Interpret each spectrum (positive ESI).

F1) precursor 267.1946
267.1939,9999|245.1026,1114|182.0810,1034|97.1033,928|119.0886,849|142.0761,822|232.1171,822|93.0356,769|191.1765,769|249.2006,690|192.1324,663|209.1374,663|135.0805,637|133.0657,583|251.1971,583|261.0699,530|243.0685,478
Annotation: Ion formula C14H28NaO3+; adduct and structure open. This ion alone may not settle the call. Observed at 5.3 min.

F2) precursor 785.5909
357.2808,9999 <C24H37O2+>|358.2807,2727|375.2919,1877 <C24H39O3+>|783.3433,1031|785.5889,986 <C48H81O8+ precursor>|339.2700,735 <C24H35O+>|761.4454,649|413.2373,555|431.2523,516|221.1559,480 <C14H21O2+>|229.1973,408 <C17H25+>|373.2704,379|707.4072,375|189.1659,372|393.3039,349|423.1641,317|147.1198,313|187.1506,310
Annotation: Ion formula C48H81O8+; adduct and structure open. This scan alone may not settle the call. Observed at 5.4 min.

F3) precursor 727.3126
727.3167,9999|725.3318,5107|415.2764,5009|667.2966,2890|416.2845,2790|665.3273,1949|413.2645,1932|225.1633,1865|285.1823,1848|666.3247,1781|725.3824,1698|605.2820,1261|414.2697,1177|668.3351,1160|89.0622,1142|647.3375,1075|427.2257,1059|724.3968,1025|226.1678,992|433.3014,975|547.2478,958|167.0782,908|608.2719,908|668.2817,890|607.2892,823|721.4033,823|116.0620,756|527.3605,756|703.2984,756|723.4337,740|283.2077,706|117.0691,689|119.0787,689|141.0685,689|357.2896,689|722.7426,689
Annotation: Tentative composition C33H52NaO16+. This scan alone may not settle the call. Observed at 5.4 min.

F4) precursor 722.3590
357.2814,9999 <C24H37O2+>|225.1647,6196 <C17H21+>|285.1861,4970 <C19H25O2+>|645.3100,3029 <C31H49O14+ loss of C2H7NO2>|358.2827,2232|722.3676,2232 <C33H56NO16+ precursor>|286.1885,2058|375.2960,1825 <C27H37N+•>|405.1639,1825 <C14H29O13+>|371.1538,1611|345.2075,1572 <C21H29O4+>|155.0899,1554|644.3414,1476 <C32H52O13+•>|169.1009,1398 <C13H13+>|607.2900,1398 <C27H45NO14+•>|283.2012,1378|665.3051,1321 <C30H49O16+ loss of C3H7N>|143.0864,1282 <C11H11+>|265.1977,1243 <C20H25+>|415.2800,1243|667.2990,1243|215.1736,1185|226.1746,1185|646.3094,1146 <C30H48NO14+ loss of C3H8O2>|183.1221,1106|287.1895,1106|89.0610,1088 <C4H9O2+>|583.3201,1029|387.1478,1009|698.3567,990|523.3014,951|351.1316,932 <C14H23O10+>|701.4119,932|195.1410,912|410.3199,912|181.1204,874
Annotation: Tentative composition C33H56NO16+. This ion alone may not settle the call. Observed at 5.4 min.

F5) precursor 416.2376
175.1487,9999 <C13H19+>|176.1503,2127|133.1029,1444|119.0846,909|147.1181,754 <C11H15+>|416.2386,712 <C23H34N3O2S+ precursor>|107.0873,507|193.1573,451|91.0518,423|177.1597,395|397.3118,373|221.1539,366|396.3316,366|145.1060,352|95.0852,345
Annotation: Tentative composition C23H34N3O2S+. This scan alone may not settle the call. Observed at 5.4 min.
Structure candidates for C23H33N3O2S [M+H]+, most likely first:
  10% Cc1cc(C(C)(C)C)cc(C)c1CN1CCN(c2ccc(S(N)(=O)=O)cc2)CC1
  90% something else

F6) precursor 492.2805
175.1495,9999 <C13H19+>|415.2335,4416 <C21H35O8+ loss of C2H7NO2>|119.0863,1323 <C9H11+>|176.1519,1231|416.2376,743|355.2072,651|295.1941,440|413.2558,436 <C22H37O7+ loss of CH5NO3>|443.1983,389|133.1016,373|293.2122,357|235.1685,348|435.2330,344|105.0723,310
Annotation: Ion C23H42NO10+, likely [M+NH4]+ of C23H38O10; structure open. Likely class: Carboxylic acids and derivatives. Observed at 5.4 min.
Structure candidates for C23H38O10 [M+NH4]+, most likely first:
  9% (4,6,7,9-tetraacetyloxy-5-propyldecan-2-yl) acetate, CCCC(C(CC(C)OC(C)=O)OC(C)=O)C(OC(C)=O)C(CC(C)OC(C)=O)OC(C)=O
  5% CCCC(CC(CC(CC(CC(C)OC(C)=O)OC(C)=O)OC(C)=O)OC(C)=O)OC(C)=O (in silico)
  86% something else

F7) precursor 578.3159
201.1639,9999 <C15H21+>|501.2687,4582 <C25H41O10+ loss of C2H7NO2>|261.1857,3545 <C17H25O2+>|499.2896,3286 <C26H43O9+ loss of CH5NO3>|119.0889,3054|173.1319,3054 <C13H17+>|381.2256,3025|321.2058,2998 <C19H29O4+>|578.3242,2566 <C27H48NO12+ precursor>|441.2625,2536|401.2440,2420 <C20H35NO7+•>|145.0999,2391|521.2629,2190 <C24H41O12+ loss of C3H7N>|439.2749,1931|121.1033,1874|107.0876,1787|519.2550,1728|131.0851,1643 <C10H11+>|81.0705,1499 <C6H9+>|105.0667,1440|216.0982,1440|319.2292,1440 <C20H31O3+>|419.1844,1440|322.2064,1355|199.1490,1210 <C15H19+>|215.1788,1210 <C16H23+>|259.2124,1182|463.2271,1153|164.1608,1124|234.0742,1095|351.3801,1066|143.0864,1037 <C11H11+>|337.2408,1009 <C20H33O4+>|404.1944,1009 <C18H30NO9+ loss of C9H18O3>|575.3264,1009|117.0966,980
Annotation: Tentative composition C27H48NO12+. This scan alone may not settle the call. Observed at 5.5 min.

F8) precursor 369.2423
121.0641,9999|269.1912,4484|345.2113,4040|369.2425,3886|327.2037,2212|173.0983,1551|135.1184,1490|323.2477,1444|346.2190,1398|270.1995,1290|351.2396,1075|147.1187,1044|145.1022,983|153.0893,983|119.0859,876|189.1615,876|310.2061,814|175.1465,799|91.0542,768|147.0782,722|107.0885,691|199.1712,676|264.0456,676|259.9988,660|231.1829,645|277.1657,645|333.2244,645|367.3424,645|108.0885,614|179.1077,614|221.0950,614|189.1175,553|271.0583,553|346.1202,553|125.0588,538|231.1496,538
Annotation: Tentative composition C24H33O3+. Observed at 5.5 min.

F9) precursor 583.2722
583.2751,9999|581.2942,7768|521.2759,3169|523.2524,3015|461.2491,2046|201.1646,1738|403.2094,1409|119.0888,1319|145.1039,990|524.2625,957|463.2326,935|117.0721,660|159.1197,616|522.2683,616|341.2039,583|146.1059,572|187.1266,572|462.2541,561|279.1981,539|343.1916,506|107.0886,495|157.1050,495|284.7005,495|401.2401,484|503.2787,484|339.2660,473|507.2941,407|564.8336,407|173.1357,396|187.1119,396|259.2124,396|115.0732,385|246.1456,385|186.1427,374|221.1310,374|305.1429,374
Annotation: Tentative composition C27H44NaO12+. This scan alone may not settle the call. Observed at 5.5 min.

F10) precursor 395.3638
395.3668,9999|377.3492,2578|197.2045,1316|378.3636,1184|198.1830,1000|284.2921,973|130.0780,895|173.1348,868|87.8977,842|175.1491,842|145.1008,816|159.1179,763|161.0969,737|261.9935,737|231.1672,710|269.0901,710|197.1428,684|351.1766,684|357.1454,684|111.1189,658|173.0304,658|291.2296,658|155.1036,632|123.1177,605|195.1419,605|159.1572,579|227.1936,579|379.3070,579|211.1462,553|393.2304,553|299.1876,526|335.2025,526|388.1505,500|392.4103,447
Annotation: Ion formula C24H47N2O2+; adduct and structure open. This scan alone may not settle the call. Observed at 5.5 min.

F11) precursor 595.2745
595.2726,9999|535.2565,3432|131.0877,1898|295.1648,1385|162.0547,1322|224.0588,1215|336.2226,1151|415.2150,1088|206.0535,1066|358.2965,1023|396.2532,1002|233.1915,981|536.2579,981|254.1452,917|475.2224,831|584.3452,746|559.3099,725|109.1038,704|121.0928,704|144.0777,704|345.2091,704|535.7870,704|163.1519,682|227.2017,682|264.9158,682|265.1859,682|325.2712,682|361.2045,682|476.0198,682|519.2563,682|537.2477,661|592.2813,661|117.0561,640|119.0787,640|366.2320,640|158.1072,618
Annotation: Tentative composition C28H44NaO12+. Observed at 5.5 min.

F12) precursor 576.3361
201.1666,9999|501.2718,5966 <C25H41O10+ loss of C3H9NO>|261.1866,3640 <C17H25O2+>|145.1009,2329 <C11H13+>|159.1192,2309|499.2935,2212 <C26H43O9+ loss of C2H7NO2>|199.1465,2113|107.0855,1957 <C8H11+>|241.1968,1859 <C18H25+>|131.0869,1820 <C10H11+>|205.0958,1800|337.2489,1742|133.1034,1311|441.2462,1311|277.2180,1272 <C18H29O2+>|390.1613,1233|440.2805,1194 <C27H38NO4+ loss of CH12O7>|185.1330,1135 <C14H17+>|401.2261,1096|257.1906,1076 <C18H25O+>|265.1817,1056 <C16H25O3+>|117.0684,998|439.2734,978|573.3326,978|313.2781,920|335.2204,920|321.2089,900 <C19H29O4+>|259.1959,881|319.2173,881|130.0926,861|159.0923,861|227.8750,861|437.2432,861|423.2604,842 <C20H39O9+ loss of C8H11NO2>|521.2770,842|291.2532,822 <C16H35O4+>
Annotation: Tentative composition C28H50NO11+. This ion alone may not settle the call. Observed at 5.5 min.

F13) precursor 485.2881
313.2748,9999 <C19H37O3+ loss of C3H9O6P>|419.1759,2563|314.2815,2171|437.1853,1660|277.0033,1332|449.2748,1150|442.1886,1022|483.2833,922|401.1726,830|438.1953,767|173.0224,575 <C3H10O6P+>|275.2568,520|482.1705,511|145.1008,438 <C11H13+>|383.1475,438|420.1748,420|81.0711,402 <C6H9+>|223.9829,383|308.1526,374|157.0873,365|258.9903,365|277.1275,347|407.3318,347|312.0474,337|98.9858,310|134.0962,310|278.0071,310|469.3095,310|127.0401,301|141.1188,301|227.1957,301|429.2252,301|467.2741,301
Annotation: Probably LPG 16:0, C22H45O9P, as [M+H]+. Observed at 5.5 min.

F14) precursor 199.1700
199.1693,9999 <C12H23O2+ precursor>|85.1007,616 <C6H13+ loss of C6H10O2>|137.1339,470 <C10H17+ loss of C2H6O2>|81.0718,405
Annotation: Ion C12H23O2+, likely [M+H]+ of C12H22O2; structure open. Observed at 5.5 min.
Structure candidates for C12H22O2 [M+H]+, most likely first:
  14% CC1(C)C2CCC1(C)C(OCCO)C2
  7% Vinyl decanoate, C=COC(=O)CCCCCCCCC
  79% something else

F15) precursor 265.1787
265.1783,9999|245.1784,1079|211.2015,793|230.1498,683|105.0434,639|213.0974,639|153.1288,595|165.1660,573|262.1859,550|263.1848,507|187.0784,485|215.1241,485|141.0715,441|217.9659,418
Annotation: Ion formula C14H26NaO3+; adduct and structure open. This ion alone may not settle the call. Observed at 5.6 min.

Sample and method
Source: Homo sapiens
Acquired on: maXis impact HD
Study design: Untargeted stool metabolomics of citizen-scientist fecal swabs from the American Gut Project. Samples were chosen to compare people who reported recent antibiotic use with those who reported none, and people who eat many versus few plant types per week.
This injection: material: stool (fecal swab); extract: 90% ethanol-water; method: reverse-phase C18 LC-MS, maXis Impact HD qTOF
Dataset: American Gut Phase 1 - Metabolomics
